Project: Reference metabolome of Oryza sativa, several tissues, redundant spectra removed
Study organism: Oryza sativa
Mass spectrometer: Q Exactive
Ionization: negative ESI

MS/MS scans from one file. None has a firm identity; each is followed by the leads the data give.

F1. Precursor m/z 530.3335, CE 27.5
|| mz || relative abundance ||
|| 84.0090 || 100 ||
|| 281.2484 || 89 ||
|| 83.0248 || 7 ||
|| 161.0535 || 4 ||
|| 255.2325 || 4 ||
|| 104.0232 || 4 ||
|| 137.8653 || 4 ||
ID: Low-mass fragments fit 84.0090 C3H2NO2-, 83.0248 C3H3N2O-. Formula: undetermined. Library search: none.

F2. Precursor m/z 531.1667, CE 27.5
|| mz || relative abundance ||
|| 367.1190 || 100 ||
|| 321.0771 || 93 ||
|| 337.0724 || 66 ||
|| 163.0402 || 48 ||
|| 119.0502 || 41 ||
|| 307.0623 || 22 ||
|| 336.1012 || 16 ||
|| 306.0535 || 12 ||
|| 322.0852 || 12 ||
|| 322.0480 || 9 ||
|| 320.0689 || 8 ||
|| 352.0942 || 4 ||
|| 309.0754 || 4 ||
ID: Tentative composition C30H27O9-. (p = 0.51).
Peaks: 367.1190 C21H19O6-; 337.0724 C19H13O6-; 336.1012 C20H16O5-•; 322.0852 C19H14O5-•; 321.0771 C19H13O5-; 307.0623 C18H11O5-; 306.0535 C18H10O5-•; 163.0402 C9H7O3-; 119.0502 C8H7O-

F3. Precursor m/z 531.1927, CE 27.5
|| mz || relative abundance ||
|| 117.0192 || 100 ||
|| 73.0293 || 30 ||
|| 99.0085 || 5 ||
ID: Low-mass fragments fit 73.0293 C3H5O2-. Candidate ion formulas, none certain: C33H27N2O5- 0.24; C21H31N4O12- 0.11. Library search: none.

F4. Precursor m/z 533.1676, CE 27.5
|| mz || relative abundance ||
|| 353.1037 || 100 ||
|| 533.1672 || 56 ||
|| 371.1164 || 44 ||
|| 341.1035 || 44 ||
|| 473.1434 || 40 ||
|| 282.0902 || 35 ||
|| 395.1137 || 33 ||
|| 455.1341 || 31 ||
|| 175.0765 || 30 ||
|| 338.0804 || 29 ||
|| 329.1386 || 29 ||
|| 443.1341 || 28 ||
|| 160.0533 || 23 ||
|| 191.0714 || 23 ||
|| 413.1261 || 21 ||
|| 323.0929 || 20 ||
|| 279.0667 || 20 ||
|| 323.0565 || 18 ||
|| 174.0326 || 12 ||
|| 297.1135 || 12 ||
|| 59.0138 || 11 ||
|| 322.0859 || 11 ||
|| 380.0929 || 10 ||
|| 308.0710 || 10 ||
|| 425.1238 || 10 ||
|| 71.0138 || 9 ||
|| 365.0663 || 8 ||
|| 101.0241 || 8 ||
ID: Tentative composition C26H29O12-. (p = 0.57).
Peaks: 533.1672 C26H29O12- (precursor); 455.1341 C24H23O9- loss of C2H6O3; 443.1341 C23H23O9- loss of C3H6O3; 425.1238 C23H21O8-; 413.1261 C22H21O8-; 395.1137 C22H19O7-; 353.1037 C20H17O6-; 341.1035 C19H17O6-; 338.0804 C19H14O6-•; 329.1386 C19H21O5-; 323.0929 C19H15O5-; 323.0565 C18H11O6-; 322.0859 C19H14O5-•; 297.1135 C18H17O4-; 282.0902 C17H14O4-•; 279.0667 C17H11O4-; 191.0714 C11H11O3-; 175.0765 C11H11O2-; 174.0326 C10H6O3-•; 160.0533 C10H8O2-•; 101.0241 C4H5O3-; 71.0138 C3H3O2-; 59.0138 C2H3O2-

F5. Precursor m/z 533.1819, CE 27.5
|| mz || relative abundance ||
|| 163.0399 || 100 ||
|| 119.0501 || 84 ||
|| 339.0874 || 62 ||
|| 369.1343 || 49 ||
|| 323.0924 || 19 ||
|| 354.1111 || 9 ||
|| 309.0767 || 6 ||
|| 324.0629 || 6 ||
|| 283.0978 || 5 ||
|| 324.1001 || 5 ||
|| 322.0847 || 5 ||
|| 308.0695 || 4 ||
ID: Tentative composition C30H29O9-. (p = 0.51).
Peaks: 369.1343 C21H21O6-; 339.0874 C19H15O6-; 323.0924 C19H15O5-; 309.0767 C18H13O5-; 283.0978 C17H15O4-; 163.0399 C9H7O3-; 119.0501 C8H7O-

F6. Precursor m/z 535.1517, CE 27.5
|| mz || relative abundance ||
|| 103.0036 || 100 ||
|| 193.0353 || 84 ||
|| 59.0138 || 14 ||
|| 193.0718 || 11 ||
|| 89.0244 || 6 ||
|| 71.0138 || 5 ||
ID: Low-mass fragments fit 103.0036 C3H3O4-, 89.0244 C3H5O3-, 59.0138 C2H3O2-. Formula: undetermined. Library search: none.

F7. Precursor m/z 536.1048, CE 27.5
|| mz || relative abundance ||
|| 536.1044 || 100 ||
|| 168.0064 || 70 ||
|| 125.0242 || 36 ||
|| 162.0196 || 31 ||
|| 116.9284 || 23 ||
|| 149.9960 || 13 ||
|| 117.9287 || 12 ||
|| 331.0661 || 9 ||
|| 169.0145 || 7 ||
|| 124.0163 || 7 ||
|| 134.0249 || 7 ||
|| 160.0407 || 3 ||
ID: Candidate ion formulas, none certain: C23H22NO14- 0.76. Top candidate: [M-H]- of C23H23NO14. If C23H22NO14-: fragment formulas: 331.0661 C13H15O10-, 169.0145 C7H5O5-, 160.0407 C9H6NO2-, 134.0249 C7H4NO2-, 125.0242 C6H5O3-. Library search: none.

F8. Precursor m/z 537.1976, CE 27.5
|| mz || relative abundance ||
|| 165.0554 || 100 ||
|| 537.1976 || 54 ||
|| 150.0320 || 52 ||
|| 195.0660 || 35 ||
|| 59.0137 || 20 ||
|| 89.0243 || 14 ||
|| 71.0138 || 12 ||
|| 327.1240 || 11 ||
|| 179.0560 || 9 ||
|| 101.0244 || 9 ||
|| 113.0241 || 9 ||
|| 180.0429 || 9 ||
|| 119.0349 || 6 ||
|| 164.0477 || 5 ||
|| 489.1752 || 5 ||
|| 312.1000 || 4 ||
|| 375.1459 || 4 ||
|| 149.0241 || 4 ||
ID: [M-H]- of C26H34O12; a weak lead is COc1cc(C(O)C(COC2OC(CO)C(O)C(O)C2O)Oc2ccc(C=CCO)cc2OC)ccc1O or something close to it. (p = 0.51).
Peaks: 537.1976 C26H33O12- (precursor); 489.1752 C25H29O10- loss of CH4O2; 375.1459 C20H23O7-; 327.1240 C19H19O5-; 195.0660 C10H11O4-; 179.0560 C6H11O6-; 165.0554 C9H9O3-; 150.0320 C8H6O3-•; 149.0241 C8H5O3-; 119.0349 C4H7O4-; 113.0241 C5H5O3-; 101.0244 C4H5O3-; 89.0243 C3H5O3-; 71.0138 C3H3O2-; 59.0137 C2H3O2-

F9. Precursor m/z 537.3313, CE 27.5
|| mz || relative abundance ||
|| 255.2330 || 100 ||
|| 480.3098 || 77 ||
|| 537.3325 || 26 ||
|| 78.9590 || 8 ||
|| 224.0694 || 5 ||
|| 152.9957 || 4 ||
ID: C25H50N2O8P-; most likely C25H51N2O8P as [M-H]-. No structure assigned. (p = 0.84).
Peaks: 537.3325 C25H50N2O8P- (precursor); 480.3098 C23H47NO7P- loss of C2H3NO; 255.2330 C16H31O2-; 224.0694 C7H15NO5P-; 152.9957 C3H6O5P-; 78.9590 O3P-
Chance of each structure for C25H51N2O8P [M-H]-: 0.15 CCCCCCCCCCCCCCCC(=O)OCC(COP(=O)(O)OCCN(C)C)OC(=O)NC (in silico); 0.85 other

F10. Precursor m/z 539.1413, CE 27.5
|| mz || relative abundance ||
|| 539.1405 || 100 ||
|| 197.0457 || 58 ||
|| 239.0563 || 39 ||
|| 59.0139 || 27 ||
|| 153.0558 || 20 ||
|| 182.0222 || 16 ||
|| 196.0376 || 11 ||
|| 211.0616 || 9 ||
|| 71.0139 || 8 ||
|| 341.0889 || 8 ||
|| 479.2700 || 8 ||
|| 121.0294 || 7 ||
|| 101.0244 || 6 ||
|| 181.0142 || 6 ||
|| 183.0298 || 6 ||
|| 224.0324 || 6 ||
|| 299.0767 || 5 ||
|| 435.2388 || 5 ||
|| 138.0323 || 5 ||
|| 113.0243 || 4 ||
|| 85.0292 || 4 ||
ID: [M-H]- of C24H28O14; a weak lead is COc1cc(C(=O)OCC2OC(OC(=O)c3cc(OC)c(O)c(OC)c3)C(O)C(O)C2O)cc(OC)c1O or something close to it. (p = 0.51).
Peaks: 539.1405 C24H27O14- (precursor); 341.0889 C15H17O9-; 299.0767 C13H15O8-; 239.0563 C11H11O6-; 211.0616 C10H11O5-; 197.0457 C9H9O5-; 196.0376 C9H8O5-•; 183.0298 C8H7O5-; 182.0222 C8H6O5-•; 181.0142 C8H5O5-; 153.0558 C8H9O3-; 121.0294 C7H5O2-; 113.0243 C5H5O3-; 101.0244 C4H5O3-; 85.0292 C4H5O2-; 71.0139 C3H3O2-; 59.0139 C2H3O2-
Chance of each structure for C24H28O14 [M-H]-: 0.15 COc1cc(C(=O)OCC2OC(Oc3c(OC)cc(C(=O)O)cc3OC)C(O)C(O)C2O)cc(OC)c1O; 0.14 COc1cc(C(=O)OCC2OC(OC(=O)c3cc(OC)c(O)c(OC)c3)C(O)C(O)C2O)cc(OC)c1O; 0.71 other

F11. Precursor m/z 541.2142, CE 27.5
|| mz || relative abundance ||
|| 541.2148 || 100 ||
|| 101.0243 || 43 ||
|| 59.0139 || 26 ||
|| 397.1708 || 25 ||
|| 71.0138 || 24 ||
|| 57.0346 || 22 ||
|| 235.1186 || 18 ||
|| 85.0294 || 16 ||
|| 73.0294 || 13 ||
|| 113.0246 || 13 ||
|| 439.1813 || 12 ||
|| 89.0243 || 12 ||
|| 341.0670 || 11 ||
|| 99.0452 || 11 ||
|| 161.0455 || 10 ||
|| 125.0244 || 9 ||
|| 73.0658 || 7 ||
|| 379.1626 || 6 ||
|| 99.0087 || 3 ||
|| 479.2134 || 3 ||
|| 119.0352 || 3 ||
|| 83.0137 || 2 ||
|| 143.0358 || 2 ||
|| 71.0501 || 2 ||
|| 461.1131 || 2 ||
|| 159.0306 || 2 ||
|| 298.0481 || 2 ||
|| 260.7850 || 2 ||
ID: Neutral losses: C6H10O5 to 379.1626. Candidate ion formulas, none certain: C22H37O15- 0.89; C23H33N4O11- 0.09. Top candidate: [M+HCOO]- of C21H36O13. If C22H37O15-: main product ions: 479.2134 C21H35O12-, 439.1813 C18H31O12-, 397.1708 C16H29O11-, 379.1626 C16H27O10-, 235.1186 C10H19O6-, 161.0455 C6H9O5-, 159.0306 C6H7O5-, 143.0358 C6H7O4-, 125.0244 C6H5O3-, 119.0352 C4H7O4-, 113.0246 C5H5O3-, 101.0243 C4H5O3-, 99.0452 C5H7O2-, 99.0087 C4H3O3-, 89.0243 C3H5O3-, 85.0294 C4H5O2-, 83.0137 C4H3O2-, 73.0658 C4H9O-, 73.0294 C3H5O2-, 71.0501 C4H7O-, 71.0138 C3H3O2-, 59.0139 C2H3O2-, 57.0346 C3H5O-. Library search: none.

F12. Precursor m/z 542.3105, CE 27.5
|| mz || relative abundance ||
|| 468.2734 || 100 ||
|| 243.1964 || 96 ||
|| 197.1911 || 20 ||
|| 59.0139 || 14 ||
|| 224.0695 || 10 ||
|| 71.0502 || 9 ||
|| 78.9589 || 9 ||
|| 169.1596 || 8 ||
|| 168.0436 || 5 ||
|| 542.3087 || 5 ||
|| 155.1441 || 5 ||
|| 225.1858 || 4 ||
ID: Candidate ion formulas, none certain: C24H49NO10P- 0.75. If C24H49NO10P-: fragment formulas: 468.2734 C21H43NO8P-, 243.1964 C14H27O3-, 225.1858 C14H25O2-, 224.0695 C7H15NO5P-, 197.1911 C13H25O-, 169.1596 C11H21O-, 168.0436 C4H11NO4P-, 155.1441 C10H19O-, 78.9589 O3P-, 71.0502 C4H7O-, 59.0139 C2H3O2-. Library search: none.

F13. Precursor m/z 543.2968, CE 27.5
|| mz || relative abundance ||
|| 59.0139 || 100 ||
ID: Tentative composition C32H39N4O4-. (p = 0.54).
Peaks: 59.0139 C2H3O2-

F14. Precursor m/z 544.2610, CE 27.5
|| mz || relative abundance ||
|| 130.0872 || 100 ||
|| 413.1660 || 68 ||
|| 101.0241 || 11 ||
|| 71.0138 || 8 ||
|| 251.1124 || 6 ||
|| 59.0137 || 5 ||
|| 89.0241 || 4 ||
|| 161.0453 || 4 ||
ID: Low-mass fragments fit 101.0241 C4H5O3-, 71.0138 C3H3O2-, 59.0137 C2H3O2-. Formula: undetermined. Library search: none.

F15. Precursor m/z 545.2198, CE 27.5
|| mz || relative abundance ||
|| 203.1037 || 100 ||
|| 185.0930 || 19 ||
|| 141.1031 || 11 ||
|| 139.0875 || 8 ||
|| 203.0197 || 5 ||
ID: Candidate ion formulas, none certain: C20H37N2O15- 0.70. If C20H37N2O15-: peaks explained: 203.1037 C8H15N2O4-, 203.0197 C7H7O7-, 185.0930 C8H13N2O3-, 141.1031 C7H13N2O-, 139.0875 C7H11N2O-. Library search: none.

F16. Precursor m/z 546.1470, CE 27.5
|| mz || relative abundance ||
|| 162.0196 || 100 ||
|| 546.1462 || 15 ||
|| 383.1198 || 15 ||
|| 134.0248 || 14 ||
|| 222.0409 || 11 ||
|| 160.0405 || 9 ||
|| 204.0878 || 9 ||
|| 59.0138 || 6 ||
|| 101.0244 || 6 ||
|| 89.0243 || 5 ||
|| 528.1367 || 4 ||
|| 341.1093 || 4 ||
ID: Tentative composition C22H28NO15-. (p = 0.53).
Peaks: 546.1462 C22H28NO15- (precursor); 528.1367 C22H26NO14- loss of H2O; 383.1198 C14H23O12-; 341.1093 C12H21O11-; 222.0409 C10H8NO5-; 204.0878 C8H14NO5-; 160.0405 C9H6NO2-; 134.0248 C7H4NO2-; 101.0244 C4H5O3-; 89.0243 C3H5O3-; 59.0138 C2H3O2-
Chance of each structure for C22H29NO15 [M-H]-: 0.19 O=C(O)CC1(O)C(=O)Nc2ccc(OC3OC(CO)C(OC4OC(CO)C(O)C(O)C4O)C(O)C3O)cc21; 0.81 other

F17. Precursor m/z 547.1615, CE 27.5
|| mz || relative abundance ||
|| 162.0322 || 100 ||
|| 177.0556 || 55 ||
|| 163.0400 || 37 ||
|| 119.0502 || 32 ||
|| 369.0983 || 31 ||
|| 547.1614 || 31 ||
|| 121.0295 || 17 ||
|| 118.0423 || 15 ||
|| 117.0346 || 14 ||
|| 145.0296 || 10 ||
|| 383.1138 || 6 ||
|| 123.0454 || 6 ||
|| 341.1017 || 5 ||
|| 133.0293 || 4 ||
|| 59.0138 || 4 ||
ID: Tentative composition C30H27O10-. (p = 0.71).
Peaks: 547.1614 C30H27O10- (precursor); 383.1138 C21H19O7-; 369.0983 C20H17O7-; 177.0556 C10H9O3-; 163.0400 C9H7O3-; 162.0322 C9H6O3-•; 145.0296 C9H5O2-; 133.0293 C8H5O2-; 123.0454 C7H7O2-; 121.0295 C7H5O2-; 119.0502 C8H7O-; 118.0423 C8H6O-•; 117.0346 C8H5O-; 59.0138 C2H3O2-

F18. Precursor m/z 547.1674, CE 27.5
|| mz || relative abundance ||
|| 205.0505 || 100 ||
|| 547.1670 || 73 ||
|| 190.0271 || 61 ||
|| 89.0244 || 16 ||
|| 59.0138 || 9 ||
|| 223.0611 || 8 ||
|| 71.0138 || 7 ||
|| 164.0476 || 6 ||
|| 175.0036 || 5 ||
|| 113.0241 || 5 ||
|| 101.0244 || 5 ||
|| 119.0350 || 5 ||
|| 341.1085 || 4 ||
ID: [M-H]- of C23H32O15; probably Sibiricose A1, COc1cc(C=CC(=O)OCC2OC(OC3(CO)OC(CO)C(O)C3O)C(O)C(O)C2O)cc(OC)c1O or a near isomer. (p = 0.77).
Peaks: 547.1670 C23H31O15- (precursor); 341.1085 C12H21O11-; 223.0611 C11H11O5-; 205.0505 C11H9O4-; 190.0271 C10H6O4-•; 119.0350 C4H7O4-; 113.0241 C5H5O3-; 101.0244 C4H5O3-; 89.0244 C3H5O3-; 71.0138 C3H3O2-; 59.0138 C2H3O2-
Chance of each structure for C23H32O15 [M-H]-: 0.15 Sibiricose A1, COc1cc(C=CC(=O)OCC2OC(OC3(CO)OC(CO)C(O)C3O)C(O)C(O)C2O)cc(OC)c1O; 0.85 other

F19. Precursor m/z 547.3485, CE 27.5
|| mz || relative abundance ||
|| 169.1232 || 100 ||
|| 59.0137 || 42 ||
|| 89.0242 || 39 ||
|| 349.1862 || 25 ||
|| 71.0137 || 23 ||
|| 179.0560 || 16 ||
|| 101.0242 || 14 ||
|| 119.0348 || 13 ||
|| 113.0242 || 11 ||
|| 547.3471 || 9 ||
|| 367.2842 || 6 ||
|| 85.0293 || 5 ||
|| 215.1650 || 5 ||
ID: Tentative composition C28H51O10-. (p = 0.86).
Peaks: 547.3471 C28H51O10- (precursor); 367.2842 C22H39O4-; 349.1862 C16H29O8-; 215.1650 C12H23O3-; 179.0560 C6H11O6-; 169.1232 C10H17O2-; 119.0348 C4H7O4-; 113.0242 C5H5O3-; 101.0242 C4H5O3-; 89.0242 C3H5O3-; 85.0293 C4H5O2-; 71.0137 C3H3O2-; 59.0137 C2H3O2-
